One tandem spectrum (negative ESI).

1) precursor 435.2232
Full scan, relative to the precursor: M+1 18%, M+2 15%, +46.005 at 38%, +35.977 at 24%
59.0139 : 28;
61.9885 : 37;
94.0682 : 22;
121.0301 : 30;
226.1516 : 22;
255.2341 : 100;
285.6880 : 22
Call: Best ion formula, uncertain: C20H35O10-. Another ion of the same compound would help confirm this. Elutes at 20.5 min. Energy setting: 30.

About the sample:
Sample origin: Caenorhabditis elegans
Acquired on: Thermo Orbitrap ID-X Tribrid
Medium: NGM plates with OP50, 51 mM NaCl
Genotype: osm-8(dr170) mutant
Time: day 1 adult
Method: negative mode lipidomics, C18
Material: whole worms (day 1 adults)
Sample: sample source: C.Elegans tissue
Dataset: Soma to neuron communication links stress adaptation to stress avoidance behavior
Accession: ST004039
